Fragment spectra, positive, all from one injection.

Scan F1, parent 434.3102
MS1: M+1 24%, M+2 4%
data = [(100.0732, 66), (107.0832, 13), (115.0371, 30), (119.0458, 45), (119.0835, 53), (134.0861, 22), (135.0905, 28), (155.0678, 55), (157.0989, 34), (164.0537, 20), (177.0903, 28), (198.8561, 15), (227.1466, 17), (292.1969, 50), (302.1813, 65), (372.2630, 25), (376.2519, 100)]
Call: Composition C23H40N5O3+; not identified further. This ion alone may not settle the call. Retention time: 63 s. CE 32.

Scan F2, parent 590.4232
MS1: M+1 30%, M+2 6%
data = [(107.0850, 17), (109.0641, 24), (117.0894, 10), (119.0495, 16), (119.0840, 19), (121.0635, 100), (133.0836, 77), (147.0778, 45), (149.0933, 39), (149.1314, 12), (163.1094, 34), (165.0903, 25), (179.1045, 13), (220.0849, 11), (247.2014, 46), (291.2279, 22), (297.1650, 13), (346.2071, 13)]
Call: Small ions: 149.1314 C11H17+, 121.0635 C8H9O+, 119.0840 C9H11+, 109.0641 C7H9O+. No confident formula. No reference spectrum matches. Retention time: 63 s. CE 45.

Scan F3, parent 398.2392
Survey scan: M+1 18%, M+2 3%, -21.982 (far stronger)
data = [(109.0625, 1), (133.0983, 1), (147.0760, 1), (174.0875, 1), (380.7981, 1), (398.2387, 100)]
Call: Tentatively CC(C)(C)C(=O)Nc1cc(NC(=O)C(C)(C)C)cc(NC(=O)C(C)(C)C)c1 (C21H33N3O3, [M+Na]+). This ion alone may not settle the call. (p = 0.61). Retention time: 63 s. CE 29.4.
Peaks:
398.2387 C21H33N3NaO3+ (precursor)
174.0875 C9H13NNaO+
109.0625 C5H7N3+•

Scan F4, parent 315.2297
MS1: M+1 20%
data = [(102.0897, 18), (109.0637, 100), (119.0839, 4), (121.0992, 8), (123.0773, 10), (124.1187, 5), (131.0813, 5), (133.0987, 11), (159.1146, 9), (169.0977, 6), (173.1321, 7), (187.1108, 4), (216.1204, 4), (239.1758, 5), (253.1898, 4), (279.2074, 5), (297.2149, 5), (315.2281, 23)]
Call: [M+H]+ of C21H30O2, probably progesterone, CC(=O)C1CCC2C3CCC4=CC(=O)CCC4(C)C3CCC12C. Likely class: Steroids and steroid derivatives. This scan alone may not settle the call. (p = 0.77). Retention time: 63 s. CE 23.
Peaks:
315.2281 C21H31O2+ (precursor)
279.2074 C21H27+ loss of 2 H2O
159.1146 C12H15+ loss of C9H16O2
121.0992 C9H13+ loss of C12H18O2
119.0839 C9H11+ loss of C12H20O2
109.0637 C7H9O+
Ranked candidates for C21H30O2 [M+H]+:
progesterone, CC(=O)C1CCC2C3CCC4=CC(=O)CCC4(C)C3CCC12C (0.77)
none of these (0.23)

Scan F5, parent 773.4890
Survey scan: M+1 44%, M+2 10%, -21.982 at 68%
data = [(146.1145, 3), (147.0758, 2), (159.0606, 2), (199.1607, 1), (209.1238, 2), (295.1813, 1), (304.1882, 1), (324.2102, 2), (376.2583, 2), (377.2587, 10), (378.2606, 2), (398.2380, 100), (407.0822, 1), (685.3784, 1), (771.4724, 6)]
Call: Tentative composition C42H66N6NaO6+. This ion alone may not settle the call. (p = 0.79). Retention time: 65 s. CE 59.
Peaks:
398.2380 C21H33N3NaO3+

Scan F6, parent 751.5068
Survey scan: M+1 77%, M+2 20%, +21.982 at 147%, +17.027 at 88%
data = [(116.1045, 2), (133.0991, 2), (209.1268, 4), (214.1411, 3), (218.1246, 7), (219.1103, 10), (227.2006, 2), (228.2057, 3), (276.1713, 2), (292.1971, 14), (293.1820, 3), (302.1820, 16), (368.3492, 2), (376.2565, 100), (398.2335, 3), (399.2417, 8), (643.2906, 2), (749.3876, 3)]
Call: Tentative composition C42H67N6O6+. (p = 0.81). Retention time: 66 s. CE 58.
Peaks:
376.2565 C21H34N3O3+
302.1820 C15H22N6O+•
219.1103 C12H15N2O2+

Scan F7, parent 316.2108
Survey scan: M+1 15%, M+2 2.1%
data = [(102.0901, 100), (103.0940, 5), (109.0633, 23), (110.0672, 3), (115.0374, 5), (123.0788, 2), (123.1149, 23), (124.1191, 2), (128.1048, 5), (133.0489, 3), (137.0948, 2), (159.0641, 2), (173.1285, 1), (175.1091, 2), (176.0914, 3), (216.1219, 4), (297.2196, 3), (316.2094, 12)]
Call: C16H30NO5+; most likely C16H29NO5 as [M+H]+. No structure assigned. (p = 0.87). Retention time: 68 s. CE 23.
Peaks:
316.2094 C16H30NO5+ (precursor)
216.1219 C10H18NO4+ loss of C6H12O
128.1048 C7H14NO+ loss of C9H16O4
123.1149 C9H15+ loss of C7H15NO5
115.0374 C5H7O3+
109.0633 C7H9O+
102.0901 C5H12NO+
Ranked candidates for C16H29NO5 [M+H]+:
COC(=O)CCC(=O)OCCN1C(C)(C)CC(O)CC1(C)C (0.06)
CC1(C)CC(OC(=O)CCCC(=O)O)CC(C)(C)N1CCO (in silico) (0.03)
COC(=O)CCC(=O)OC1CC(C)(C)N(CCO)C(C)(C)C1 (in silico) (0.03)
none of these (0.88)

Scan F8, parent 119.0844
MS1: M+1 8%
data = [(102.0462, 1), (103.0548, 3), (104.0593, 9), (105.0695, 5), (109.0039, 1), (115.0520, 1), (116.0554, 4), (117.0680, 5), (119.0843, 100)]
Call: Composition C9H11+; not identified further. This scan alone may not settle the call. Retention time: 68 s. CE 7.

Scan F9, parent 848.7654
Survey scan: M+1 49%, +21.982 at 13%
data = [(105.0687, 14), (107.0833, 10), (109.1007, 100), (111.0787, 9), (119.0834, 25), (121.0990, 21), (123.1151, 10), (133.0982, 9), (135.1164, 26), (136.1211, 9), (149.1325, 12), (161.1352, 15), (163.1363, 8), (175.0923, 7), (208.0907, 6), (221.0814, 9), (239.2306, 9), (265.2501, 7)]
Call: Tentative composition C53H102NO6+. Retention time: 68 s. CE 65.
Peaks:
265.2501 C18H33O+
135.1164 C10H15+
123.1151 C9H15+
119.0834 C9H11+
111.0787 C7H11O+
109.1007 C8H13+
105.0687 C8H9+

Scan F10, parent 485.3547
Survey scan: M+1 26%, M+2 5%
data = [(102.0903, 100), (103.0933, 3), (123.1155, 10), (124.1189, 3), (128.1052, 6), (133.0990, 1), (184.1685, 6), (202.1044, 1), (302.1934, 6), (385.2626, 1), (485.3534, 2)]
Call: [M+H]+ of C26H48N2O6; a weak lead is CC1(C)CC(OC(=O)CCC(=O)OC2CC(C)(C)N(CCO)C(C)(C)C2)CC(C)(C)N1CCO or something close to it. (p = 0.53). Retention time: 68 s. CE 36.
Peaks:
485.3534 C26H49N2O6+ (precursor)
302.1934 C15H28NO5+ loss of C11H21NO
184.1685 C11H22NO+
128.1052 C7H14NO+
123.1155 C9H15+
102.0903 C5H12NO+
Ranked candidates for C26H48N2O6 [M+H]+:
CC1(C)CC(OC(=O)CCC(=O)OC2CC(C)(C)N(CCO)C(C)(C)C2)CC(C)(C)N1CCO (0.42)
CCON1C(C)(C)CC(OC(=O)CCC(=O)OC2CC(C)(C)N(OCC)C(C)(C)C2)CC1(C)C (0.04)
none of these (0.54)

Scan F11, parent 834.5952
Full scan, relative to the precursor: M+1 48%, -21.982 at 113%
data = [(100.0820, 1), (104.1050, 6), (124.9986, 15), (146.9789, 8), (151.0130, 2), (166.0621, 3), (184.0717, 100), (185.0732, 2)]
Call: Probably PC 40:6, C48H84NO8P, as [M+H]+. (p = 0.85). Retention time: 71 s. CE 64.3.
Peaks:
184.0717 C5H15NO4P+
124.9986 C2H6O4P+
104.1050 C5H14NO+

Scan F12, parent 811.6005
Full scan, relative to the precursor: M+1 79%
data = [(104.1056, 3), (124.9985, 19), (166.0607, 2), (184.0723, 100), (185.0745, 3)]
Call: Probably PC 38:4, C46H84NO8P, as [M+H]+. The selected precursor is its M+1 isotope peak. (p = 0.81). Retention time: 71 s. CE 62.

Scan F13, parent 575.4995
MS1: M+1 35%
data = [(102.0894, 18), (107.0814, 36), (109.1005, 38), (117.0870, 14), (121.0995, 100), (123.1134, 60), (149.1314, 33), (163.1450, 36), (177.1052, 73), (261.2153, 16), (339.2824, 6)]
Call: Tentative composition C37H67O4+. Much of the strong signal is not assigned to this ion. Retention time: 71 s. CE 44.

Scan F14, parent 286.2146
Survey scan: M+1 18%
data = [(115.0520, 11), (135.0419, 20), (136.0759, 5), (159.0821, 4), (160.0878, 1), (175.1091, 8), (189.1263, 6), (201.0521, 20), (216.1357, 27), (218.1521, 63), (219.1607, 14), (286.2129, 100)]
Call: [M+H]+ of C19H27NO, probably Pentazocine, CC(C)=CCN1CCC2(C)c3cc(O)ccc3CC1C2C. (p = 0.75). Retention time: 71 s. CE 20.
Peaks:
286.2129 C19H28NO+ (precursor)
218.1521 C14H20NO+ (*N1CCC2(C)c3cc(O)ccc3CC1C2C)
216.1357 C14H18NO+ (*N1CCC2(C)c3cc(O)ccc3CC1C2C)
189.1263 C13H17O+ loss of C6H11N
175.1091 C12H15O+ loss of C7H13N
Ranked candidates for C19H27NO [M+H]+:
Pentazocine, CC(C)=CCN1CCC2(C)c3cc(O)ccc3CC1C2C (0.75)
CC(C)=CCN1CCC2(C)c3cc(O)ccc3CCC2C1 (0.04)
CC(C)=CCN1CC(C)C2(C)CC1Cc1ccc(O)cc12 (0.04)
none of these (0.17)

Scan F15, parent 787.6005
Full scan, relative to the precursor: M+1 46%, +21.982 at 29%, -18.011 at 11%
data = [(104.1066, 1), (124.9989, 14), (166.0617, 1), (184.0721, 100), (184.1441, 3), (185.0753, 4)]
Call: Tentative composition C44H85NO8P+. The selected precursor is its M+1 isotope peak. (p = 0.73). Retention time: 73 s. CE 61.

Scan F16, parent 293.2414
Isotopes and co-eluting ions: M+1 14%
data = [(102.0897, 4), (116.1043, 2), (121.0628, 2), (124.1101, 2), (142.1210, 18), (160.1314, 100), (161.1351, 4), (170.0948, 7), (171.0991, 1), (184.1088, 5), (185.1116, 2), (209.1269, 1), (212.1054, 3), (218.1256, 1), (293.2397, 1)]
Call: Tentatively Edetol, CC(O)CN(CCN(CC(C)O)CC(C)O)CC(C)O (C14H32N2O4, [M+H]+). This spectrum alone may not be enough to confirm it. (p = 0.61). Retention time: 77 s. CE 21.
Peaks:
293.2397 C14H33N2O4+ (precursor)
160.1314 C8H18NO2+ loss of C6H15NO2
142.1210 C8H16NO+ loss of C6H17NO3
102.0897 C5H12NO+ loss of C9H21NO3
Ranked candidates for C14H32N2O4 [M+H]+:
Edetol, CC(O)CN(CCN(CC(C)O)CC(C)O)CC(C)O (0.61)
none of these (0.39)

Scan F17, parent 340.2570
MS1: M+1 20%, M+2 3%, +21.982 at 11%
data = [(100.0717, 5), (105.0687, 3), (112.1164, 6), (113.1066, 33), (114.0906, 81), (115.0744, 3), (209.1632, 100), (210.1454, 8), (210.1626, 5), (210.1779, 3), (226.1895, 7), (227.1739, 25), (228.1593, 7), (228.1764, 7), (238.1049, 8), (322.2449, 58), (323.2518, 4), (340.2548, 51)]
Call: [M+H]+ of C18H33N3O3; a weak lead is O=C1CCCCCNC(=O)CCCCCNC(=O)CCCCCN1 or something close to it. (p = 0.52). Retention time: 81 s. CE 25.
Peaks:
340.2548 C18H34N3O3+ (precursor)
322.2449 C18H32N3O2+ loss of H2O
227.1739 C12H23N2O2+ loss of C6H11NO
226.1895 C12H24N3O+ loss of C6H10O2
209.1632 C12H21N2O+ loss of C6H13NO2
114.0906 C6H12NO+
113.1066 C6H13N2+
Ranked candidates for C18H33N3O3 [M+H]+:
O=C1CCCCCNC(=O)CCCCCNC(=O)CCCCCN1 (0.42)
none of these (0.58)

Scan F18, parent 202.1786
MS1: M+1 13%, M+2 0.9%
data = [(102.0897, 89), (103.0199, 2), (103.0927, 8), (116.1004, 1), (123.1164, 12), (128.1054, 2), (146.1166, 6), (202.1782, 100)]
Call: [M+H]+ of C11H23NO2, probably 4-Hydroxy-1-(2-hydroxyethyl)-2,2,6,6-tetramethylpiperidine, CC1(C)CC(O)CC(C)(C)N1CCO. Likely class: Piperidines. (p = 0.71). Retention time: 86 s. CE 14.
Peaks:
202.1782 C11H24NO2+ (precursor)
146.1166 C7H16NO2+ loss of C4H8
123.1164 C9H15+ loss of C2H9NO2
102.0897 C5H12NO+ loss of C6H12O
Ranked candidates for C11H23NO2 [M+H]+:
4-Hydroxy-1-(2-hydroxyethyl)-2,2,6,6-tetramethylpiperidine, CC1(C)CC(O)CC(C)(C)N1CCO (0.71)
1-(2-hydroxyethyl)-2,2,5,6-tetramethylpiperidin-4-ol, CC1C(O)CC(C)(C)N(CCO)C1C (0.03)
none of these (0.26)

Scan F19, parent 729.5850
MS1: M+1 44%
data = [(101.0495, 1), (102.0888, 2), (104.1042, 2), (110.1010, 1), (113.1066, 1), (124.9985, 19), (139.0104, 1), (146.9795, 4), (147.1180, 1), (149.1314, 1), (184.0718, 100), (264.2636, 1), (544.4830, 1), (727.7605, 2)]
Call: C41H82N2O6P+; most likely C41H81N2O6P as [M+H]+. No structure assigned. (p = 0.99). Retention time: 86 s. CE 55.9.
Peaks:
184.0718 C5H15NO4P+
124.9985 C2H6O4P+

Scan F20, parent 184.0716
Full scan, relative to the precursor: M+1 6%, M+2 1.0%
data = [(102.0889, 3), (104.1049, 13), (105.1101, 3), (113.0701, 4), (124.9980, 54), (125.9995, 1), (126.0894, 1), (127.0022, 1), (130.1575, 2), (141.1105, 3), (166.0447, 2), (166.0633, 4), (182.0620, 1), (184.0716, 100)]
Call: Composition C5H15NO4P+; not identified further. This scan alone may not settle the call. (p = 0.98). Retention time: 99 s. CE 12.
Peaks:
184.0716 C5H15NO4P+ (precursor)
124.9980 C2H6O4P+ loss of C3H9N

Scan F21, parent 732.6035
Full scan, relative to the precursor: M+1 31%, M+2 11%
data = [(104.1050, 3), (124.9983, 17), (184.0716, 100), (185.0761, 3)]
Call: Composition C41H84N2O6P+; not identified further. The selected precursor is its M+1 isotope peak. (p = 0.98). Retention time: 102 s. CE 56.

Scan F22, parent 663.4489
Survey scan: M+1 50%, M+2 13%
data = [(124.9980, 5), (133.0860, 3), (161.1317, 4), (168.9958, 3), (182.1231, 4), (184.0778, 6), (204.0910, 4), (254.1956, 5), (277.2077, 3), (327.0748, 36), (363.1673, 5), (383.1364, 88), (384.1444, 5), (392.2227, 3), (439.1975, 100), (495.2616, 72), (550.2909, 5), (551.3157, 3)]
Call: Composition C42H64O4P+; not identified further. (p = 1.00). Retention time: 108 s. CE 51.
Peaks:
495.2616 C30H40O4P+ loss of C12H24
383.1364 C22H24O4P+
327.0748 C18H16O4P+
124.9980 C2H6O4P+

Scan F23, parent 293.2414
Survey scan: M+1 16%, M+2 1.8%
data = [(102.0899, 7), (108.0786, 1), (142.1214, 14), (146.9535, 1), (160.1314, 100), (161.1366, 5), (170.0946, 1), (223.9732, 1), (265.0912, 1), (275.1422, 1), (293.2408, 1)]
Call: Tentatively Edetol, CC(O)CN(CCN(CC(C)O)CC(C)O)CC(C)O (C14H32N2O4, [M+H]+). (p = 0.53). Retention time: 108 s. CE 21.
Peaks:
293.2408 C14H33N2O4+ (precursor)
160.1314 C8H18NO2+ loss of C6H15NO2
142.1214 C8H16NO+ loss of C6H17NO3
102.0899 C5H12NO+ loss of C9H21NO3
Ranked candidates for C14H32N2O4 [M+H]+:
Edetol, CC(O)CN(CCN(CC(C)O)CC(C)O)CC(C)O (0.53)
none of these (0.47)

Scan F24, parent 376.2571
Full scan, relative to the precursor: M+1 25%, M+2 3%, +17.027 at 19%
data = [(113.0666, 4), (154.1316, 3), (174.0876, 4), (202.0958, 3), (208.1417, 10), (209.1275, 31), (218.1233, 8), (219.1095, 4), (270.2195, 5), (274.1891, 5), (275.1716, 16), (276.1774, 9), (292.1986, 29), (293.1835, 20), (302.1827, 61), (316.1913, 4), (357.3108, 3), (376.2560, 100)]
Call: [M+H]+ of C21H33N3O3; a weak lead is CC(C)(C)C(=O)Nc1cc(NC(=O)C(C)(C)C)cc(NC(=O)C(C)(C)C)c1 or something close to it. (p = 0.52). Retention time: 122 s. CE 28.
Peaks:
376.2560 C21H34N3O3+ (precursor)
302.1827 C17H24N3O2+ loss of C4H10O
293.1835 C16H25N2O3+ loss of C5H9N
292.1986 C16H26N3O2+ loss of C5H8O
274.1891 C16H24N3O+ loss of C5H10O2
270.2195 C19H28N+ loss of C2H6N2O3
208.1417 C11H18N3O+ loss of C10H16O2
202.0958 C11H12N3O+ loss of C10H22O2
154.1316 C8H16N3+
Ranked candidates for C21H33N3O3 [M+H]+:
CC(C)(C)C(=O)Nc1cc(NC(=O)C(C)(C)C)cc(NC(=O)C(C)(C)C)c1 (0.39)
none of these (0.61)

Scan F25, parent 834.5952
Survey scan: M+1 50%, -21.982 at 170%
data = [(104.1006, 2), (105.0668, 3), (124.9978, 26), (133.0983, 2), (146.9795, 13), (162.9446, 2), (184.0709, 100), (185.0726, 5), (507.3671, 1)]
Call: Lipid PC 40:6 (C48H84NO8P, [M+H]+); chains and positions are not fixed. This scan alone may not settle the call. (p = 0.91). Retention time: 130 s. CE 64.3.
Peaks:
184.0709 C5H15NO4P+
124.9978 C2H6O4P+

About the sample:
Organism: Homo sapiens
Acquired on: Agilent 6550 QTOF
Sample metadata: method: HILIC positive mode; clinical group: unexplained infertility; material: follicular fluid; fertility status: UI; sample source: Follicular fluid
Dataset: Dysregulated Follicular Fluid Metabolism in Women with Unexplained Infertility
